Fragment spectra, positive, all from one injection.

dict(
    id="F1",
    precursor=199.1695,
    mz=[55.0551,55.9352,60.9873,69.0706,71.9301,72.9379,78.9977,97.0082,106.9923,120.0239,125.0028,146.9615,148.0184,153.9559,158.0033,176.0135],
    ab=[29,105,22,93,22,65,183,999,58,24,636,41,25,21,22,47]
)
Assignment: Tentative composition C12H23O2+. Another ion of the same compound would help confirm this. Some main peaks are unassigned, so the spectrum may be mixed. Elutes at 585 s.

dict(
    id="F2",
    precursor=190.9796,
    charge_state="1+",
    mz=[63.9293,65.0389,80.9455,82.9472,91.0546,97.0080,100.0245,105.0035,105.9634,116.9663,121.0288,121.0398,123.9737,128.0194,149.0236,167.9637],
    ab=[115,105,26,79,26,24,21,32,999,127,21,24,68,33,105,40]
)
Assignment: Reads as calcium adduct ion (CaC3H7N2O3S+). Elutes at 585 s.

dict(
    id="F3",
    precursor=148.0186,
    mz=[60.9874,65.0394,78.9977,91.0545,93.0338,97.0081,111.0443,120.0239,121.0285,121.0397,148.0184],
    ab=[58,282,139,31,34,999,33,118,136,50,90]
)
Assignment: Tentative composition C11H2N+. May be an in-source fragment. Elutes at 585 s.

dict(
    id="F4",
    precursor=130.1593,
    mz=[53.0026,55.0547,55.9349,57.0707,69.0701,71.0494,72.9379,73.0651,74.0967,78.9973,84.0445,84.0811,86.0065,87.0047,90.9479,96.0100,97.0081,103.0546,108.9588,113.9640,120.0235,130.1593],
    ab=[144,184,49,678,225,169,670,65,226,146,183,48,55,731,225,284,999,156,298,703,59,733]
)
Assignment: Tentative composition C8H20N+. This spectrum alone may not be enough to confirm it. Some main peaks are unassigned, so the spectrum may be mixed. Elutes at 585 s.

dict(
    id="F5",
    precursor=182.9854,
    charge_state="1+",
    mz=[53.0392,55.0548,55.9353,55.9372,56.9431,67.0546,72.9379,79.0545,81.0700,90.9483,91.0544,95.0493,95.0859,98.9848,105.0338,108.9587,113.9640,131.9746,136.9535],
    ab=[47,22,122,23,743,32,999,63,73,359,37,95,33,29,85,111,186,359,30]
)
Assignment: Likely inorganic or metal-containing ion. Elutes at 586 s.

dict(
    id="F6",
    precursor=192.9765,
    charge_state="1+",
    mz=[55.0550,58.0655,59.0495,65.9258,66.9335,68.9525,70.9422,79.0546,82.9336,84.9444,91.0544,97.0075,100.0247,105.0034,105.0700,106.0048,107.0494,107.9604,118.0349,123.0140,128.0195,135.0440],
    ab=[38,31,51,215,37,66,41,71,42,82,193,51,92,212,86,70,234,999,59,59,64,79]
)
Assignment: Not annotated. Elutes at 586 s.

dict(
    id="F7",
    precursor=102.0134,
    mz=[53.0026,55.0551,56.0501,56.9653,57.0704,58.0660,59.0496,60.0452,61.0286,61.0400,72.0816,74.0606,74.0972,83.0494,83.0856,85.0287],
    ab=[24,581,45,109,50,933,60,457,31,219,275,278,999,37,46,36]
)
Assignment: Not annotated. Elutes at 587 s.

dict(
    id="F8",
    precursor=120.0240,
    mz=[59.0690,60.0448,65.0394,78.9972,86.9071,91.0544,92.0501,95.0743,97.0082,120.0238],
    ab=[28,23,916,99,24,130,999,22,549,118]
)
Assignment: No confident match or formula. Elutes at 589 s.

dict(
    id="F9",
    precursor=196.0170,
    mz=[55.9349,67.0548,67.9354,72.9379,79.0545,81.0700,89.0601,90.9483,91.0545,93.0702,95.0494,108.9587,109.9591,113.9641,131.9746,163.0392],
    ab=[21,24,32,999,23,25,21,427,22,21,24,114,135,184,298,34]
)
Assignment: Likely inorganic or metal-containing ion. Elutes at 589 s.

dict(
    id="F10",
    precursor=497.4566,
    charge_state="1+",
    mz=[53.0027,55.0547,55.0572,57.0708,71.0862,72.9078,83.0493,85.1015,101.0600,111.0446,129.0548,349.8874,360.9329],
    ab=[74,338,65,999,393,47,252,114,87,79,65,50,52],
    assignment=["C3HO+","C4H7+","","C4H9+","C5H11+","","C5H7O+","C6H13+","C5H9O2+","C6H7O2+","C6H9O3+","",""]
)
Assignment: Tentative composition C31H61O4+. Likely class: Fatty Acyls. Elutes at 590 s.

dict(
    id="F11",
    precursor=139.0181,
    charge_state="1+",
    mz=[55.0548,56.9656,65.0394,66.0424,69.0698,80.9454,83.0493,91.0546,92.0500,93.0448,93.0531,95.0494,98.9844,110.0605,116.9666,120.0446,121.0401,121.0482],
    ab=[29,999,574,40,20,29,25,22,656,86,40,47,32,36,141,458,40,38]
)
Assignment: Low-mass fragments fit 93.0448 C5H5N2+, 92.0500 C6H6N+. Elutes at 590 s.

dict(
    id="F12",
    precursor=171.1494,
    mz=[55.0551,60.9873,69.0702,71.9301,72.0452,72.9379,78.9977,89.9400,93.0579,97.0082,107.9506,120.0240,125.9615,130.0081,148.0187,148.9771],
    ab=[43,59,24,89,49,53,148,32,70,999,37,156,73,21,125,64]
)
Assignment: Tentative composition C9H19N2O+. This spectrum alone may not be enough to confirm it. Some main peaks are unassigned, so the spectrum may be mixed. Elutes at 591 s.

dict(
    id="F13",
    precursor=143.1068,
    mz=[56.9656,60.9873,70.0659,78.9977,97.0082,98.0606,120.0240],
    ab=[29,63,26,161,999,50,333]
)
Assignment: Tentative composition C8H15O2+. This spectrum alone may not be enough to confirm it. Some main peaks are unassigned, so the spectrum may be mixed. Elutes at 592 s.

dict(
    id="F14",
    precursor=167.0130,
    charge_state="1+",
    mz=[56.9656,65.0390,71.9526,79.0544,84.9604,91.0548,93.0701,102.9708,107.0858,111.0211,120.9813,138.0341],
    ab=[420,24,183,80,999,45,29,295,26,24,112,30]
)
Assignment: Reads as calcium adduct ion (CaC5H7N2O2+). Elutes at 592 s.

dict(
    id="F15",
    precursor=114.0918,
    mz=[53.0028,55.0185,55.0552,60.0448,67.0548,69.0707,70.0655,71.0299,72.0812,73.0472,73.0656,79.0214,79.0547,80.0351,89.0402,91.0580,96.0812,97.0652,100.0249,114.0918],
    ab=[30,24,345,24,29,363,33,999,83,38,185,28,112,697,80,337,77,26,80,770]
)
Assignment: Composition C6H12NO+; not identified further. Some main peaks are unassigned, so the spectrum may be mixed. Elutes at 593 s.

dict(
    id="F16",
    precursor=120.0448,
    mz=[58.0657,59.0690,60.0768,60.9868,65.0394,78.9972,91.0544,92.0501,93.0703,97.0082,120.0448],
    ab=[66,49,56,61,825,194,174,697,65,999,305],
    assignment=["","","","","C5H5+ (loss of C2HNO)","","","C6H6N+ (loss of CO)","","","precursor"]
)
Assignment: Composition C7H6NO+; not identified further. Elutes at 593 s.
Candidates for C7H7NO2 [M+H-H2O]+, with the chance of each: 2-Aminobenzoic acid, Nc1ccccc1C(=O)O (0.09) | salicylamide, NC(=O)c1ccccc1O (0.05) | something else (0.86)

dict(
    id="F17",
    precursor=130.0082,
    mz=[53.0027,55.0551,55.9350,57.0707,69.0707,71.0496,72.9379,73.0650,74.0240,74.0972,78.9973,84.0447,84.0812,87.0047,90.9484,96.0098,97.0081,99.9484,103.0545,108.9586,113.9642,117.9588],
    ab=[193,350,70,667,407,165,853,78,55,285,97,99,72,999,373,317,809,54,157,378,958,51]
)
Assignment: Unknown. Elutes at 594 s.

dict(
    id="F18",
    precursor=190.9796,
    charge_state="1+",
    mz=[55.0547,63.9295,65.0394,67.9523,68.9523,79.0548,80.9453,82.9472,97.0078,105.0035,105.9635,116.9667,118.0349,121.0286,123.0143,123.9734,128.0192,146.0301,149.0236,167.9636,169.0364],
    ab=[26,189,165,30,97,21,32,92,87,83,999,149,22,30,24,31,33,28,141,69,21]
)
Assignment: Reads as calcium adduct ion (CaC3H7N2O3S+). Elutes at 595 s.

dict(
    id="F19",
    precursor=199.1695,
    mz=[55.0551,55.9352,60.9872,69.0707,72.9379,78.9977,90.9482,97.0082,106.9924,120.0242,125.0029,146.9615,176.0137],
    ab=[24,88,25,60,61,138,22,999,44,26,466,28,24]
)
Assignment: Tentative composition C12H23O2+. Another ion of the same compound would help confirm this. Some main peaks are unassigned, so the spectrum may be mixed. Elutes at 595 s.

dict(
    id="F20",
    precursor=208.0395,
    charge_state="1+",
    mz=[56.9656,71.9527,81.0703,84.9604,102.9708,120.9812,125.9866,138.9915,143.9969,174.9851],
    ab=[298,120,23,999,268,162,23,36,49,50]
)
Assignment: Likely inorganic or metal-containing ion. Elutes at 596 s.

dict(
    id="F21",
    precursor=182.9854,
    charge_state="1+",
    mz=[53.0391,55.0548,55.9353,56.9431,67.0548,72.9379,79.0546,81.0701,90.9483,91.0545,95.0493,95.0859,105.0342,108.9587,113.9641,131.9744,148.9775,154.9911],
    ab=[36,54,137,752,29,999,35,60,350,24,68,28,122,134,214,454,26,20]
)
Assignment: Likely inorganic or metal-containing ion. Elutes at 596 s.

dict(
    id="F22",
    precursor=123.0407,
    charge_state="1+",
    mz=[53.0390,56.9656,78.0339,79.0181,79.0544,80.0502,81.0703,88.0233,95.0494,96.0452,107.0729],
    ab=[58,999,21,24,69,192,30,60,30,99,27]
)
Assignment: Low-mass fragments fit 53.0390 C4H5+. Elutes at 597 s.

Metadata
Mass spectrometer: Thermo-Fisher Q-Orbitrap MS/MS
Preparation in this study: UHPLC-Q-Exactive Orbitrap MS/MS of Chinese medicine extracts.
Study design: Non-targeted UHPLC-Q-Exactive screening of pyrrolizidine alkaloids in Chinese medicinal plants. Runs are plant extracts.
Data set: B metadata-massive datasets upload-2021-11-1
